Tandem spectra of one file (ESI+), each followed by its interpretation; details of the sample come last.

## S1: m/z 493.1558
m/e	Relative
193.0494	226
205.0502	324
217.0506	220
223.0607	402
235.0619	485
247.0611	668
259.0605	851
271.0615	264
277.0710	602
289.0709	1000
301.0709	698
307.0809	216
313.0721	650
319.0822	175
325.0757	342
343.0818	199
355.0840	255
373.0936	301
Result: Likely formula C20H28O14 ([M+H]+, ion C20H29O14+). Retention time: 2.2 min.

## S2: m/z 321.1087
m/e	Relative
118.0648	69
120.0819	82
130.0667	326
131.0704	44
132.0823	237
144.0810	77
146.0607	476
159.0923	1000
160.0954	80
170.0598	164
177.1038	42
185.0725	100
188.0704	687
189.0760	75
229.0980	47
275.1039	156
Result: Tentatively O=C(CC(O)C(=O)O)NC(Cc1c[nH]c2ccccc12)C(=O)O or a related isomer (C15H16N2O6, [M+H]+). Class: Carboxylic acids and derivatives. Retention time: 3.2 min.
Candidates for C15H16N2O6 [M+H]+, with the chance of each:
- 21% O=C(CC(O)C(=O)O)NC(Cc1c[nH]c2ccccc12)C(=O)O
- 79% other
Peak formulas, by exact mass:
- m/z 118.0648 C8H8N+
- m/z 120.0819 C8H10N+
- m/z 130.0667 C9H8N+ loss of C6H9NO6
- m/z 132.0823 C9H10N+ loss of C6H7NO6
- m/z 144.0810 C10H10N+ loss of C5H7NO6
- m/z 146.0607 C9H8NO+ loss of C6H9NO5
- m/z 159.0923 C10H11N2+ loss of C5H6O6
- m/z 170.0598 C11H8NO+ loss of C4H9NO5
- m/z 177.1038 C10H13N2O+ loss of C5H4O5
- m/z 185.0725 C11H9N2O+ loss of C4H8O5
- m/z 188.0704 C11H10NO2+ loss of C4H7NO4
- m/z 229.0980 C13H13N2O2+ loss of C2H4O4
- m/z 275.1039 C14H15N2O4+ loss of CH2O2

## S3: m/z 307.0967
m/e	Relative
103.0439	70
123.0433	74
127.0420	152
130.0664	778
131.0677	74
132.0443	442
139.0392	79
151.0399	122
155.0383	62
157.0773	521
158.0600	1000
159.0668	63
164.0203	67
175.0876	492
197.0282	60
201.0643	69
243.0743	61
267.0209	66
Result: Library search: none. Tentative formulas, best first: C11H19N2O6S+ 0.23. By mass alone: 130.0664 C9H8N+. Often a marker: 130.0664 (indole methylene); isomers are possible. Retention time: 2.2 min.

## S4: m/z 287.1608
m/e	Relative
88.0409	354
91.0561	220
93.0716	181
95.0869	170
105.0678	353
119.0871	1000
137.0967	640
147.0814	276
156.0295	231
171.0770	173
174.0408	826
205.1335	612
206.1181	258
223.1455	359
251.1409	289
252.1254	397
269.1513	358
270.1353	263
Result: Likely formula C13H22N2O5 ([M+H]+, ion C13H23N2O5+). Class: Carboxylic acids and derivatives. Retention time: 3.1 min.
Peak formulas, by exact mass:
- m/z 95.0869 C7H11+ loss of C6H12N2O5
- m/z 137.0967 C9H13O+ loss of C4H10N2O4
- m/z 147.0814 C10H11O+ loss of C3H12N2O4
- m/z 156.0295 C6H6NO4+ loss of C7H17NO
- m/z 171.0770 C7H11N2O3+ loss of C6H12O2
- m/z 174.0408 C6H8NO5+ loss of C7H15N
- m/z 205.1335 C12H17N2O+ loss of CH6O4
- m/z 206.1181 C12H16NO2+ loss of CH7NO3
- m/z 223.1455 C12H19N2O2+ loss of CH2O2 + H2O
- m/z 251.1409 C13H19N2O3+ loss of 2 H2O
- m/z 252.1254 C13H18NO4+ loss of H2O + NH3
- m/z 269.1513 C13H21N2O4+ loss of H2O
- m/z 270.1353 C13H20NO5+ loss of NH3

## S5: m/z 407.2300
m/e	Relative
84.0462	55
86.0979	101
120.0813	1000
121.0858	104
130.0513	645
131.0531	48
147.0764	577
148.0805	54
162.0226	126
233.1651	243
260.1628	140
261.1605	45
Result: Tentatively Phe-Leu-Gln, CC(C)CC(NC(=O)C(N)Cc1ccccc1)C(=O)NC(CCC(N)=O)C(=O)O or a related isomer (C20H30N4O5, [M+H]+). Retention time: 2.8 min.
Candidates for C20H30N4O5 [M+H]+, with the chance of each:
- 41% Phe-Leu-Gln, CC(C)CC(NC(=O)C(N)Cc1ccccc1)C(=O)NC(CCC(N)=O)C(=O)O
- 8% Phe-Ile-Gln, CCC(C)C(NC(=O)C(N)Cc1ccccc1)C(=O)NC(CCC(N)=O)C(=O)O
- 51% other
Peak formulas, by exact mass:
- m/z 120.0813 C8H10N+
- m/z 130.0513 C5H8NO3+
- m/z 147.0764 C5H11N2O3+
- m/z 233.1651 C14H21N2O+ loss of C6H10N2O4
- m/z 261.1605 C15H21N2O2+ loss of C5H10N2O3

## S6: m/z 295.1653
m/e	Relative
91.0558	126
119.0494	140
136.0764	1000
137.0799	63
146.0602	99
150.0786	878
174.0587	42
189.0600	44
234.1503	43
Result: Likely formula C15H22N2O4 ([M+H]+, ion C15H23N2O4+). Class: Carboxylic acids and derivatives. Retention time: 2.2 min.
Candidates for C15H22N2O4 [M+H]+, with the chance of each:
- 23% H-Tyr-Ile-OH, CCC(C)C(NC(=O)C(N)Cc1ccc(O)cc1)C(=O)O
- 12% H-Tyr-Leu-OH, CC(C)CC(NC(=O)C(N)Cc1ccc(O)cc1)C(=O)O
- 65% other
Peak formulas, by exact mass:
- m/z 119.0494 C8H7O+ loss of C7H16N2O3
- m/z 136.0764 C8H10NO+ loss of C7H13NO3
- m/z 146.0602 C9H8NO+ loss of C6H15NO3
- m/z 150.0786 C8H10N2O+•
- m/z 234.1503 C14H20NO2+ loss of CH3NO2

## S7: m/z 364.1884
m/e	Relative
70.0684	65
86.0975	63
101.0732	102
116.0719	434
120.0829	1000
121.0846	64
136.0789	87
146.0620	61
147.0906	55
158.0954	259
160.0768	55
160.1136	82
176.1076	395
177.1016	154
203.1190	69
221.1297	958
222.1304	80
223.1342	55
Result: Ion formula C18H26N3O5+; adduct and structure open. Class: Carboxylic acids and derivatives. Retention time: 3.1 min.
Peak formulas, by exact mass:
- m/z 86.0975 C5H12N+
- m/z 116.0719 C5H10NO2+
- m/z 160.0768 C10H10NO+
- m/z 160.1136 C11H14N+
- m/z 176.1076 C11H14NO+ loss of C7H12N2O4
- m/z 203.1190 C12H15N2O+ loss of C6H11NO4
- m/z 221.1297 C12H17N2O2+ loss of C6H9NO3

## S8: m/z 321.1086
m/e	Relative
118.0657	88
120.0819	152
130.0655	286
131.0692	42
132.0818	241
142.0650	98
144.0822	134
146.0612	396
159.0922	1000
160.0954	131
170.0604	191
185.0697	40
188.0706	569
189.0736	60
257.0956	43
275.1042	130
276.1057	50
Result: Tentatively O=C(CC(O)C(=O)O)NC(Cc1c[nH]c2ccccc12)C(=O)O or a related isomer (C15H16N2O6, [M+H]+). Class: Carboxylic acids and derivatives. Retention time: 3.1 min.
Candidates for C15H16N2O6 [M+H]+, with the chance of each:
- 21% O=C(CC(O)C(=O)O)NC(Cc1c[nH]c2ccccc12)C(=O)O
- 79% other
Peak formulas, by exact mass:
- m/z 118.0657 C8H8N+
- m/z 120.0819 C8H10N+
- m/z 130.0655 C9H8N+ loss of C6H9NO6
- m/z 132.0818 C9H10N+ loss of C6H7NO6
- m/z 142.0650 C10H8N+ loss of C5H9NO6
- m/z 144.0822 C10H10N+ loss of C5H7NO6
- m/z 146.0612 C9H8NO+ loss of C6H9NO5
- m/z 159.0922 C10H11N2+ loss of C5H6O6
- m/z 170.0604 C11H8NO+ loss of C4H9NO5
- m/z 188.0706 C11H10NO2+ loss of C4H7NO4
- m/z 275.1042 C14H15N2O4+ loss of CH2O2

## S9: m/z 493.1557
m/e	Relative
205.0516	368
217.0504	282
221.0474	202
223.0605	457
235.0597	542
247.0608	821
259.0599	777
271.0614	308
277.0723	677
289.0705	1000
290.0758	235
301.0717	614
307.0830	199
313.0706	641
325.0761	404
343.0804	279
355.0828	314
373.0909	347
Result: Likely formula C20H28O14 ([M+H]+, ion C20H29O14+). Retention time: 2.2 min.

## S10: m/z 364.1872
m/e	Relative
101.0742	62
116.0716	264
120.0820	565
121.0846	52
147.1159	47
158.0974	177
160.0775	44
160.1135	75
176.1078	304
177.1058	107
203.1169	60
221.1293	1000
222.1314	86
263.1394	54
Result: Tentatively Phe-Thr-Pro, CC(O)C(NC(=O)C(N)Cc1ccccc1)C(=O)N1CCCC1C(=O)O or a related isomer (C18H25N3O5, [M+H]+). Class: Carboxylic acids and derivatives. Retention time: 3.1 min.
Candidates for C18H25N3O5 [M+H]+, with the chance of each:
- 50% Phe-Thr-Pro, CC(O)C(NC(=O)C(N)Cc1ccccc1)C(=O)N1CCCC1C(=O)O
- 11% Thr-Phe-Pro, CC(O)C(N)C(=O)NC(Cc1ccccc1)C(=O)N1CCCC1C(=O)O
- 39% other
Peak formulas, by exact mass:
- m/z 116.0716 C5H10NO2+
- m/z 120.0820 C8H10N+
- m/z 158.0974 C11H12N+
- m/z 160.1135 C11H14N+
- m/z 176.1078 C11H14NO+ loss of C7H12N2O4
- m/z 221.1293 C12H17N2O2+ loss of C6H9NO3
- m/z 263.1394 C14H19N2O3+ loss of C4H7NO2

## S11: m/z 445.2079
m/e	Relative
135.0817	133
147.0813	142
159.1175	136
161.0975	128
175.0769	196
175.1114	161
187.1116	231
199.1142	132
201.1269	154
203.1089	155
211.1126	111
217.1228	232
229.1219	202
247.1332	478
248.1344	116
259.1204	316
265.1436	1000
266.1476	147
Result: Tentatively dihydrophaseic acid 4-O-glucoside, CC(C=CC1(O)C2(C)COC1(C)CC(OC1OC(CO)C(O)C(O)C1O)C2)=CC(=O)O or a related isomer (C21H32O10, [M+H]+). Retention time: 2.1 min.
Candidates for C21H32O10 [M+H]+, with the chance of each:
- 24% dihydrophaseic acid 4-O-glucoside, CC(C=CC1(O)C2(C)COC1(C)CC(OC1OC(CO)C(O)C(O)C1O)C2)=CC(=O)O
- 76% other
Peak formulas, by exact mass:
- m/z 135.0817 C9H11O+
- m/z 147.0813 C10H11O+
- m/z 159.1175 C12H15+
- m/z 161.0975 C11H13O+
- m/z 175.0769 C11H11O2+
- m/z 187.1116 C13H15O+
- m/z 211.1126 C15H15O+
- m/z 217.1228 C14H17O2+
- m/z 229.1219 C15H17O2+
- m/z 247.1332 C15H19O3+ loss of C6H14O7
- m/z 265.1436 C15H21O4+ loss of C6H12O6

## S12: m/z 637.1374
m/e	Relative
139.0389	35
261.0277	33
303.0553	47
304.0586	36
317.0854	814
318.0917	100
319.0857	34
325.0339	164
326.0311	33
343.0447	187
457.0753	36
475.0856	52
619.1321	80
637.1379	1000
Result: Likely formula C26H30O17 ([M+Na]+, ion C26H30NaO17+). Retention time: 2.7 min.
Peak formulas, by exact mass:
- m/z 139.0389 C7H7O3+
- m/z 303.0553 C8H15O12+
- m/z 317.0854 C11H18NaO9+
- m/z 457.0753 C20H18NaO11+ loss of C6H12O6
- m/z 475.0856 C20H20NaO12+ loss of C6H10O5
- m/z 619.1321 C26H28NaO16+ loss of H2O
- m/z 637.1379 precursor

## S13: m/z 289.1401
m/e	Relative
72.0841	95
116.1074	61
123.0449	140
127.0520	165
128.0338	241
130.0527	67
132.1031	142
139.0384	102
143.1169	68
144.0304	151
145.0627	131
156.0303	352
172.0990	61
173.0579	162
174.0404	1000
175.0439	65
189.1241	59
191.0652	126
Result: Tentative composition C12H21N2O6+. Another ion of the same compound would help confirm this. Retention time: 3.0 min.
Peak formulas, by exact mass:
- m/z 116.1074 C6H14NO+ loss of C6H7NO5
- m/z 123.0449 C7H7O2+ loss of C5H14N2O4
- m/z 132.1031 C6H14NO2+ loss of C6H7NO4
- m/z 144.0304 C5H6NO4+ loss of C7H15NO2
- m/z 156.0303 C6H6NO4+ loss of C6H15NO2
- m/z 174.0404 C6H8NO5+ loss of C6H13NO
- m/z 189.1241 C8H17N2O3+ loss of C4H4O3

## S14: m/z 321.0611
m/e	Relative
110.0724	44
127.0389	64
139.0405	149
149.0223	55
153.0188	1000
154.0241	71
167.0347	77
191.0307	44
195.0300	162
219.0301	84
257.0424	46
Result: Tentatively Dihydromyricetin, O=C1c2c(O)cc(O)cc2OC(c2cc(O)c(O)c(O)c2)C1O or a related isomer (C15H12O8, [M+H]+). Retention time: 2.6 min.
Candidates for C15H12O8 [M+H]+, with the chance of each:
- 30% Dihydromyricetin, O=C1c2c(O)cc(O)cc2OC(c2cc(O)c(O)c(O)c2)C1O
- 10% O=C(CC(=O)c1c(O)cc(O)cc1O)c1cc(O)c(O)c(O)c1 (in silico)
- 5% O=C1c2c(O)cc(O)cc2OC(c2c(O)cc(O)cc2O)C1O
- 55% other
Peak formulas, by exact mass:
- m/z 127.0389 C6H7O3+ loss of C9H6O5
- m/z 139.0405 C7H7O3+ loss of C8H6O5
- m/z 153.0188 C7H5O4+ loss of C8H8O4
- m/z 167.0347 C8H7O4+ loss of C7H6O4
- m/z 195.0300 C9H7O5+ loss of C6H6O3
- m/z 219.0301 C11H7O5+ loss of C4H6O3

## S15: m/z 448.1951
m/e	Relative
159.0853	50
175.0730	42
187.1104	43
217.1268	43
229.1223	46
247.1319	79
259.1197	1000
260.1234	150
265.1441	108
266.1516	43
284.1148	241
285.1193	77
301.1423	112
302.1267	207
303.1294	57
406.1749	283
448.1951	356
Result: Tentatively NC1=NC2NCC(CNc3ccc(C(=O)NC(CCC(=O)O)C(=O)O)cc3)NC2C(=O)N1 (C19H25N7O6, [M+H]+). Class: Carboxylic acids and derivatives. Retention time: 2.2 min.
Candidates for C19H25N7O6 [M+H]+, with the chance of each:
- 57% NC1=NC2NCC(CNc3ccc(C(=O)NC(CCC(=O)O)C(=O)O)cc3)NC2C(=O)N1
- 43% other
Peak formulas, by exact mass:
- m/z 247.1319 C11H15N6O+
- m/z 266.1516 C13H20N3O3+ loss of C6H6N4O3
- m/z 302.1267 C14H16N5O3+ loss of C5H10N2O3
- m/z 406.1749 C18H24N5O6+ loss of CH2N2
- m/z 448.1951 precursor

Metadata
Source given for the study: food metagenome
Instrument: maXis
This injection: food category: food_source_plant; extract: ethanol-water (19:1); method: C18 reverse phase UHPLC, ESI positive, Bruker maXis impact HD; material: Mung_beans_NS_as_to_fat_added_in_cooking; setting: solid material, frozen
Project: GFOP - Food - Beverage - Data set 1
